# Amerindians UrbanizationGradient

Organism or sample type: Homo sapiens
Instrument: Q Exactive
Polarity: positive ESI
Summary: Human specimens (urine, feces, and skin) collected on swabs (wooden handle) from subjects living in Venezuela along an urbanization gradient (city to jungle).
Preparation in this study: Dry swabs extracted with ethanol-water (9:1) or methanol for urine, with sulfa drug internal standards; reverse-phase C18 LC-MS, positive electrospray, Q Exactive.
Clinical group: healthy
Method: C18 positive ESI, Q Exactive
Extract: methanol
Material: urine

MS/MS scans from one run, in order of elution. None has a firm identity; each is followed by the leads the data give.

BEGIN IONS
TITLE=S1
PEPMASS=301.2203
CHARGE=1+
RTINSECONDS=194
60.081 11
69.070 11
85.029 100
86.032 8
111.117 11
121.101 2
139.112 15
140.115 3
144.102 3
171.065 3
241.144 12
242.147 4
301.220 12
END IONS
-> Best ion formula, uncertain: C16H30NO4+. What was isolated is the M+1 isotope of that ion.

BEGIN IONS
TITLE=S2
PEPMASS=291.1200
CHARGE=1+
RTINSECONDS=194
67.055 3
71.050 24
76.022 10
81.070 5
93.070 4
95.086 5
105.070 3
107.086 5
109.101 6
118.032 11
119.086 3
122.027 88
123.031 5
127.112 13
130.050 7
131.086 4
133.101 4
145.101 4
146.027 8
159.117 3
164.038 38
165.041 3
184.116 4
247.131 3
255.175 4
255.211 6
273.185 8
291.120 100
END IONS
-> The ion is C14H20NaO5+. This ion alone may not settle the call.

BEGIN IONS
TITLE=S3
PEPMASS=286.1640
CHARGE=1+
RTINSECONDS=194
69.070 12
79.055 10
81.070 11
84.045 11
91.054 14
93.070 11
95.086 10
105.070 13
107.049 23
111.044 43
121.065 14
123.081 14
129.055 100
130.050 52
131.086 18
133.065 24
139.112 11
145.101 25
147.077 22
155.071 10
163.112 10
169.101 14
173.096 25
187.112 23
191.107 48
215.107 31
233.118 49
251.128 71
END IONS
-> Best ion formula, uncertain: C14H24NO5+. This scan alone may not settle the call.
Peak formulas, by exact mass: 251.128: C14H19O4+; 233.118: C14H17O3+; 215.107: C14H15O2+; 191.107: C12H15O2+; 187.112: C13H15O+; 173.096: C12H13O+; 169.101: C13H13+; 163.112: C11H15O+; 155.071: C8H11O3+; 145.101: C11H13+; 139.112: C9H15O+; 133.065: C9H9O+; 131.086: C10H11+; 129.055: C6H9O3+; 123.081: C8H11O+; 121.065: C8H9O+; 111.044: C6H7O2+; 107.049: C7H7O+; 105.070: C8H9+; 95.086: C7H11+; 93.070: C7H9+; 91.054: C7H7+; 81.070: C6H9+; 79.055: C6H7+; 69.070: C5H9+

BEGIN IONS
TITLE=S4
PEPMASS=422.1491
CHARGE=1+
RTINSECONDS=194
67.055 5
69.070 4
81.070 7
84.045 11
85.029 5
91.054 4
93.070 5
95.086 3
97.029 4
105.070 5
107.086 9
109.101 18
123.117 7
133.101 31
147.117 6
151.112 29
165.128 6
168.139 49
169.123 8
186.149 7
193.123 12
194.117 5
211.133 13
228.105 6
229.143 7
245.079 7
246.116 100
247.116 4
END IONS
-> Mass differences fit C6H8O6 to 246.116. Small ions: 147.117 C11H15+, 133.101 C10H13+, 123.117 C9H15+, 109.101 C8H13+, 107.086 C8H11+, 85.029 C4H5O2+, 84.045 C4H6NO+, 81.070 C6H9+. No confident formula. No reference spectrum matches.

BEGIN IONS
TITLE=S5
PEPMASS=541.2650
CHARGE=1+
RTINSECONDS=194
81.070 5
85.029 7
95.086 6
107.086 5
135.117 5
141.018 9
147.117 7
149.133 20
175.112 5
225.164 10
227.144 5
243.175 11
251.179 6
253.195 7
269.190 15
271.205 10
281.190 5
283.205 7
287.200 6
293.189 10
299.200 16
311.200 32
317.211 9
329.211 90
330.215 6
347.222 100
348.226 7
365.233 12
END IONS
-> [M+H]+ of C27H40O11; a weak lead is CC12CCC(OC3OC(C(=O)O)C(O)C(O)C3O)CC1CCC1C2C(=O)CC2(C)C1CCC2(O)C(=O)CO or something close to it. Class: Steroids and steroid derivatives.
Peak formulas, by exact mass: 365.233: C21H33O5+; 347.222: C21H31O4+; 329.211: C21H29O3+; 317.211: C20H29O3+; 311.200: C21H27O2+; 299.200: C20H27O2+; 293.189: C21H25O+; 287.200: C19H27O2+; 283.205: C20H27O+; 281.190: C20H25O+; 271.205: C19H27O+; 269.190: C19H25O+; 253.195: C19H25+; 251.179: C19H23+; 243.175: C17H23O+; 227.144: C16H19O+; 225.164: C17H21+; 175.112: C12H15O+; 149.133: C11H17+; 147.117: C11H15+; 141.018: C6H5O4+; 135.117: C10H15+; 107.086: C8H11+; 95.086: C7H11+; 85.029: C4H5O2+; 81.070: C6H9+
Chance of each structure for C27H40O11 [M+H]+: CC12CCC(OC3OC(C(=O)O)C(O)C(O)C3O)CC1CCC1C2C(=O)CC2(C)C1CCC2(O)C(=O)CO: 33%; CC12CCC(O)CC1CCC1C2C(=O)CC2(C)C1CCC2(O)C(=O)COC1OC(C(=O)O)C(O)C(O)C1O: 23%; other: 44%

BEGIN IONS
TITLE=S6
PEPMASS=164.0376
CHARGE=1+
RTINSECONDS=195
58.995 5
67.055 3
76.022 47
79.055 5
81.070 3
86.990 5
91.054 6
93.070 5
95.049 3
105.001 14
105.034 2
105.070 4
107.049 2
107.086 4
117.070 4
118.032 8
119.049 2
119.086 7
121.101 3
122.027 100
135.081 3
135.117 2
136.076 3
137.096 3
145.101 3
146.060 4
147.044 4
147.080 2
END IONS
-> [M+H]+ of C5H9NO3S, probably N-acetyl-l-cysteine, CC(=O)NC(CS)C(=O)O. Class: Carboxylic acids and derivatives.
Peak formulas, by exact mass: 122.027: C3H8NO2S+; 118.032: C4H8NOS+; 105.001: C3H5O2S+; 86.990: C3H3OS+; 76.022: C2H6NS+; 58.995: C2H3S+
Chance of each structure for C5H9NO3S [M+H]+: N-acetyl-l-cysteine, CC(=O)NC(CS)C(=O)O: 74%; other: 26%

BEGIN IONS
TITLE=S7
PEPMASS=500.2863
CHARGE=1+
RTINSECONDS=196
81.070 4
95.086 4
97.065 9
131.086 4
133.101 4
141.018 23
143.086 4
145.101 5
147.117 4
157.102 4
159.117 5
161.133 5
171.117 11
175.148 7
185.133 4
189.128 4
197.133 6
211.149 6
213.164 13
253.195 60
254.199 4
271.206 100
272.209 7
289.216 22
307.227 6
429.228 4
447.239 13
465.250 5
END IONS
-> [M+NH4]+ of C25H38O9; a weak lead is 11-beta-hydroxyandrosterone-3-glucuronide, CC12CC(O)C3C(CCC4CC(OC5OC(C(=O)O)C(O)C(O)C5O)CCC43C)C1CCC2=O or something close to it. Class: Steroids and steroid derivatives.
Peak formulas, by exact mass: 465.250: C25H37O8+; 447.239: C25H35O7+; 429.228: C25H33O6+; 307.227: C19H31O3+; 289.216: C19H29O2+; 271.206: C19H27O+; 253.195: C19H25+; 213.164: C16H21+; 211.149: C16H19+; 197.133: C15H17+; 175.148: C13H19+; 171.117: C13H15+; 161.133: C12H17+; 159.117: C12H15+; 157.102: C12H13+; 145.101: C11H13+; 141.018: C6H5O4+; 131.086: C10H11+; 97.065: C6H9O+
Chance of each structure for C25H38O9 [M+NH4]+: 11-beta-hydroxyandrosterone-3-glucuronide, CC12CC(O)C3C(CCC4CC(OC5OC(C(=O)O)C(O)C(O)C5O)CCC43C)C1CCC2=O: 41%; CC12CCC3C(CCC4CC(OC5OC(C(=O)O)C(O)C(O)C5O)CC(O)C43C)C1CCC2=O: 7%; other: 52%

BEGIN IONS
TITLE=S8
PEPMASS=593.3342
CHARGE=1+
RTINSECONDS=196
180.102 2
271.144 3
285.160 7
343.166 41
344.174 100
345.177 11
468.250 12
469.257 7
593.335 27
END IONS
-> Likely formula C33H44N4O6 ([M+H]+, ion C33H45N4O6+). Class: Tetrapyrroles and derivatives.
Peak formulas, by exact mass: 593.335: precursor; 469.257: C28H37O6+; 468.250: C26H34N3O5+; 344.174: C19H24N2O4+•; 343.166: C19H23N2O4+; 285.160: C17H21N2O2+
Chance of each structure for C33H44N4O6 [M+H]+: CCC1=C(C)C(Cc2[nH]c(C=C3N=C(CC4NC(=O)C(C)C4CC)C(C)=C3CCC(=O)O)c(CCC(=O)O)c2C)NC1=O (in silico): 16%; other: 84%
